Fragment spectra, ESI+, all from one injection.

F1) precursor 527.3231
95.085 2
147.856 3
158.999 2
169.050 3 C8H9O4+
175.062 3 C7H11O5+
182.984 3
187.060 12 C8H11O5+
211.130 43 C10H20NaO3+
212.122 4
269.233 2
299.116 3
317.134 2
333.150 2
333.999 2
349.148 3
357.188 63
358.193 3
358.283 2
381.259 62 C20H38NaO5+
382.264 19
498.543 3
527.319 100 precursor
[M+Na]+ of C26H48O9; probably Rha-C10-C10, CCCCCCCC(CC(=O)O)OC(=O)CC(CCCCCCC)OC1OC(C)C(O)C(O)C1O or a near isomer. Likely class: Fatty Acyls. Elutes at 316 s.
Possible structures for C26H48O9 [M+Na]+ (probability): Rha-C10-C10, CCCCCCCC(CC(=O)O)OC(=O)CC(CCCCCCC)OC1OC(C)C(O)C(O)C1O 0.79 | not listed 0.21

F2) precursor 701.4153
157.039 6
181.161 5 C12H21O+
199.166 3
211.130 5 C10H20NaO3+
239.166 8 C14H23O3+
240.160 4
245.025 3
288.107 4
315.104 44
333.116 15
357.194 7 C18H29O7+
409.288 55 C22H42NaO5+
410.065 4
410.290 14
451.307 3
503.241 8 C22H40NaO11+
504.249 14
519.248 4 C24H39O12+
531.270 7
555.354 16
556.367 6
701.407 100 precursor
Tentatively CCCCCCCCCC(CC(=O)O)OC(=O)CC(CCCCCCC)OC1OC(C)C(O)C(O)C1OC1OC(C)C(O)C(O)C1O or a related isomer (C34H62O13, [M+Na]+). Likely class: Fatty Acyls. Elutes at 324 s.
Possible structures for C34H62O13 [M+Na]+ (probability): CCCCCCCCCC(CC(=O)O)OC(=O)CC(CCCCCCC)OC1OC(C)C(O)C(O)C1OC1OC(C)C(O)C(O)C1O 0.38 | not listed 0.62

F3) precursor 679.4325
85.030 10 C4H5O2+
95.085 7 C7H11+
111.044 8 C6H7O2+
111.117 11 C8H15+
115.075 7 C6H11O2+
121.102 8 C9H13+
129.054 14 C6H9O3+
135.115 18 C10H15+
153.053 13 C8H9O3+
153.127 100 C10H17O+
154.129 6
157.052 8
163.146 42
171.139 54 C10H19O2+
181.157 58 C12H21O+
199.167 72 C12H23O2+
200.170 9
217.179 11 C12H25O3+
218.185 8
239.087 19 C19H11+
275.110 8
293.124 6 C12H21O8+
Tentatively CCCCCCCCCC(CC(=O)OC(CCCCCCC)CC(=O)O)OC1OC(C)C(O)C(O)C1OC1OC(C)C(O)C(O)C1O or a related isomer (C34H62O13, [M+H]+). Likely class: Fatty Acyls. Elutes at 324 s.
Possible structures for C34H62O13 [M+H]+ (probability): CCCCCCCCCC(CC(=O)OC(CCCCCCC)CC(=O)O)OC1OC(C)C(O)C(O)C1OC1OC(C)C(O)C(O)C1O 0.17 | CCCCCCCCCC(CC(=O)O)OC(=O)CC(CCCCCCC)OC1OC(C)C(O)C(O)C1OC1OC(C)C(O)C(O)C1O 0.14 | not listed 0.69

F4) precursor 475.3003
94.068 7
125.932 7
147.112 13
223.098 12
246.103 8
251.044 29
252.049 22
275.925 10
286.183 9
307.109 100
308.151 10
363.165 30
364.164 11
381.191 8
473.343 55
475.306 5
Ion formula C28H44O4P+; adduct and structure open. This scan alone may not settle the call. Elutes at 327 s.

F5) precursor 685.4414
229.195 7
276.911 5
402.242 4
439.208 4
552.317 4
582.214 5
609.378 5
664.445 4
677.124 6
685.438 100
Ion formula probably C42H63NaO4P+. This ion alone may not settle the call. Elutes at 363 s.

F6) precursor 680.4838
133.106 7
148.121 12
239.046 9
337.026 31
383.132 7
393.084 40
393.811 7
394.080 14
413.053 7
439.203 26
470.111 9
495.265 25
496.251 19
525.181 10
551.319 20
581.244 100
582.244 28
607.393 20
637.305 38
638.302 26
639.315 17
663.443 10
Ion formula probably C42H67NO4P+. This ion alone may not settle the call. Much of the strong signal is not assigned to this ion. Elutes at 372 s.

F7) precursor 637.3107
141.068 3
147.116 15 C11H15+
163.014 10 C5H8O4P+
164.024 3
227.047 7
239.049 7
260.996 5
283.108 3
304.987 4
337.021 63
338.023 12
356.042 3
393.085 45 C15H23O8P2+
394.079 8
449.135 4
469.112 9 C21H27O8P2+
525.180 35 C25H35O8P2+
526.177 7
527.187 5
581.238 100 C29H43O8P2+ (loss of C4H8)
582.245 42
583.251 12
Ion formula probably C33H51O8P2+. Elutes at 374 s.
Possible structures for C33H50O8P2 [M+H]+ (probability): CC(C)(C)c1ccc(OP2(=O)OCC3(CO2)COP(=O)(Oc2ccc(C(C)(C)C)cc2C(C)(C)C)OC3)c(C(C)(C)C)c1 0.47 | not listed 0.53

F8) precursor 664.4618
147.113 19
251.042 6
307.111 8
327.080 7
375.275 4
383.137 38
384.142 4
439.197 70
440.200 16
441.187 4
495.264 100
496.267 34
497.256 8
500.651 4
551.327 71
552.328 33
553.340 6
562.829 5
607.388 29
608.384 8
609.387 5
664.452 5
Ion formula probably C42H64O4P+. The selected precursor is its M+1 isotope peak. Elutes at 374 s.

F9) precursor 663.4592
147.118 5 C11H15+
251.050 5
327.079 11
364.864 3
383.139 27 C22H24O4P+
384.146 6
439.198 67
440.203 16
441.204 6
458.054 3
475.002 4
495.264 100 C30H40O4P+
496.266 25
497.269 6
551.330 81 C34H48O4P+
552.331 28
553.333 12
554.317 4
582.336 5
607.387 34 C38H56O4P+ (loss of C4H8)
608.391 14
661.449 4
[M+H]+ of C42H63O4P, probably Tris(2,4-di-tert-butylphenyl)phosphate, CC(C)(C)c1ccc(OP(=O)(Oc2ccc(C(C)(C)C)cc2C(C)(C)C)Oc2ccc(C(C)(C)C)cc2C(C)(C)C)c(C(C)(C)C)c1. Likely class: Organic phosphoric acids and derivatives. Elutes at 380 s.
Possible structures for C42H63O4P [M+H]+ (probability): Tris(2,4-di-tert-butylphenyl)phosphate, CC(C)(C)c1ccc(OP(=O)(Oc2ccc(C(C)(C)C)cc2C(C)(C)C)Oc2ccc(C(C)(C)C)cc2C(C)(C)C)c(C(C)(C)C)c1 0.83 | not listed 0.17

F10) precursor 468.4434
157.119 12
184.159 10
213.047 13
311.294 100 C20H39O2+
312.294 23
328.327 8
329.326 12
368.356 52 C23H46NO2+
369.362 7
370.353 10
394.368 14 C25H48NO2+ (loss of C4H10O)
395.382 8
447.274 8
450.448 8
466.319 8
468.446 33 precursor
[M+H]+ of C29H57NO3; probably CCCCCCCCCCCCCCCCCC(=O)OCCN1C(C)(C)CC(O)CC1(C)C or a near isomer. Likely class: Fatty Acyls. Elutes at 384 s.
Possible structures for C29H57NO3 [M+H]+ (probability): CCCCCCCCCCCCCCCCCC(=O)OCCN1C(C)(C)CC(O)CC1(C)C 0.70 | not listed 0.30

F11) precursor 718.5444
81.069 8 C6H9+
109.104 9
137.129 8
149.138 10
165.161 9
181.161 10
237.221 17 C16H29O+
239.237 8 C16H31O+
248.239 8 C17H30N+
265.257 12
308.292 8 C20H38NO+
339.291 24 C21H39O3+
340.285 11 C20H38NO3+
436.289 8
439.196 8
495.248 10
551.307 8
575.506 37 C37H67O4+
577.520 100 C37H69O4+
578.521 42
580.532 8 C36H70NO4+
649.401 8
Ion C39H77NO8P+, likely [M+H]+ of C39H76NO8P; structure open. Likely class: Glycerophospholipids. Elutes at 386 s.

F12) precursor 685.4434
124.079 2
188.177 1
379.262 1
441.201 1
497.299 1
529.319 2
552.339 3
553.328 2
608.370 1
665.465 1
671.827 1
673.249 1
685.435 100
Ion formula probably C42H63NaO4P+. This ion alone may not settle the call. Elutes at 394 s.

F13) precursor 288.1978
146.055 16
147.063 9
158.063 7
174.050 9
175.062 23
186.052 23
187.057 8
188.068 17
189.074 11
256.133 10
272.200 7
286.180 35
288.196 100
Likely calcium adduct ion: CaC17H30N+. Elutes at 399 s.

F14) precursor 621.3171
141.068 8
147.115 9 C11H15+
205.041 21
223.050 100
224.057 8
239.046 15
241.061 9 C11H14O4P+
243.168 8
250.181 8
271.204 12 C19H27O+
279.111 39 C8H25O6P2+
284.118 8
286.163 9
297.128 9
308.840 8
335.177 36
364.950 9
453.121 24 C21H27O7P2+
454.122 18
509.184 80 C25H35O7P2+
510.186 21
566.250 8
Ion C33H51O7P2+, likely [M+H]+ of C33H50O7P2; structure open. This scan alone may not settle the call. Elutes at 418 s.
Possible structures for C33H50O7P2 [M+H]+ (probability): CC(C)(C)c1ccc(OP2OCC3(CO2)COP(=O)(Oc2ccc(C(C)(C)C)cc2C(C)(C)C)OC3)c(C(C)(C)C)c1 0.11 | not listed 0.89

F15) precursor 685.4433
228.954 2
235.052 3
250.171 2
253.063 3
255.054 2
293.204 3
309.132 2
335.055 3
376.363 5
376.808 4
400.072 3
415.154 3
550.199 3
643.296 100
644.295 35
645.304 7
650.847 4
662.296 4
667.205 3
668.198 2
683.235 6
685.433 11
Ion formula C42H63NaO4P+; adduct and structure open. This ion alone may not settle the call. Much of the strong signal is not assigned to this ion. Elutes at 418 s.

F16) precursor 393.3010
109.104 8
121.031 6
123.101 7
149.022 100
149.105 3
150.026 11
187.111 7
Ion C22H42NaO4+, likely [M+Na]+ of C22H42O4; structure open. Elutes at 419 s.
Possible structures for C22H42O4 [M+Na]+ (probability): Dioctyl adipate, CCCCCCCCOC(=O)CCCCC(=O)OCCCCCCCC 0.22 | not listed 0.78

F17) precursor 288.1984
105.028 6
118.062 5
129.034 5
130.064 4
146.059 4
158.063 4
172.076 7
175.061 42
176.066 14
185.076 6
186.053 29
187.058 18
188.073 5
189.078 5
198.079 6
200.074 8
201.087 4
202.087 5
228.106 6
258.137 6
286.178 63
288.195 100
Likely calcium adduct ion: CaC17H30N+. Elutes at 420 s.

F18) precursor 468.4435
85.065 7 C5H9O+
102.088 12
116.052 6
125.096 5 C8H13O+
150.088 6
171.120 6
172.122 13
204.153 6
311.293 87 C20H39O2+
312.300 17
313.294 5
324.158 6
328.321 24 C20H42NO2+
334.150 8
351.294 6
368.350 100 C23H46NO2+
369.353 13
370.356 5
413.375 5
425.306 8
428.308 6
437.445 8
Tentatively CCCCCCCCCCCCCCCCCC(=O)OCCN1C(C)(C)CC(O)CC1(C)C or a related isomer (C29H57NO3, [M+H]+). Likely class: Fatty Acyls. Elutes at 421 s.
Possible structures for C29H57NO3 [M+H]+ (probability): CCCCCCCCCCCCCCCCCC(=O)OCCN1C(C)(C)CC(O)CC1(C)C 0.59 | not listed 0.41

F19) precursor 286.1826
83.054 16
133.054 18
146.058 47 C9H8NO+
147.064 39
158.063 15
158.961 19
159.066 12
166.178 15
174.071 11
175.063 94
176.073 12
178.051 13
186.054 100 C11H8NO2+
187.054 17
188.071 24 C11H10NO2+ (loss of C7H14)
189.069 10
202.087 42 C12H12NO2+ (loss of C6H12)
216.109 14
227.125 21
242.110 13
268.177 12
284.321 20
Ion C18H24NO2+, likely [M+H]+ of C18H23NO2; structure open. Likely class: Quinolines and derivatives. This scan alone may not settle the call. Elutes at 422 s.
Possible structures for C18H23NO2 [M+H]+ (probability): 1-hydroxy-2-(non-1-en-1-yl)quinolin-4-one, CCCCCCCC=Cc1cc(=O)c2ccccc2n1O 0.30 | CCCCCCCC=Cc1[nH]c2ccccc2c(=O)c1O (in silico) 0.06 | not listed 0.64

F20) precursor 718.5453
69.072 7
95.085 6 C7H11+
96.094 6
97.109 6
108.094 8
119.047 6 C8H7O+
221.217 16
239.225 8
258.177 9
265.259 12
287.187 7 C15H27O5+
308.279 9
359.043 10
368.819 8
387.222 6
394.240 7
418.262 9
451.298 6
577.520 100 C37H69O4+
578.518 36 C36H68NO4+
579.530 8
613.364 6
Ion C39H77NO8P+, likely [M+H]+ of C39H76NO8P; structure open. Likely class: Glycerophospholipids. Elutes at 422 s.

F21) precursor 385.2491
102.011 35
118.972 9 C2H3N2S2+
160.993 79
161.992 4
162.990 4
231.096 3
273.120 100 C11H21N4S2+
274.120 14
275.117 6
Ion C19H37N4S2+, likely [M+H]+ of C19H36N4S2; structure open. Elutes at 427 s.
Possible structures for C19H36N4S2 [M+H]+ (probability): 6-(dioctylamino)-1H-1,3,5-triazine-2,4-dithione, CCCCCCCCN(CCCCCCCC)c1nc(=S)[nH]c(=S)[nH]1 0.10 | 6-[bis(2-ethylhexyl)amino]-1H-1,3,5-triazine-2,4-dithione, CCCCC(CC)CN(CC(CC)CCCC)c1nc(=S)[nH]c(=S)[nH]1 0.06 | not listed 0.84

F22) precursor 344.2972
130.071 5
133.105 4
160.072 5
174.084 6
202.127 6
214.145 5
217.146 4
230.149 7
231.158 13
232.167 5
244.172 12 C16H22NO+
246.183 4 C16H24NO+ (loss of C7H14)
271.149 5
288.218 4
300.218 4
305.198 4
314.245 17 C21H32NO+ (loss of C2H6)
315.245 14
328.262 100 C22H34NO+ (loss of CH4)
329.268 86
330.267 15
341.363 4
Ion formula probably C23H38NO+. This scan alone may not settle the call. Elutes at 436 s.

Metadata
Source: Pseudomonas aeruginosa
MS platform: microTOF LC
Preparation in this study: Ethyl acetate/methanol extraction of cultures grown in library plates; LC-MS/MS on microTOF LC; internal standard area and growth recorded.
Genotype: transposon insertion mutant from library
Strain: PA14
Extract: ethyl acetate/methanol
Data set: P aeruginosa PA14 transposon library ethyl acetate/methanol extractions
Keywords: proteomics
Repository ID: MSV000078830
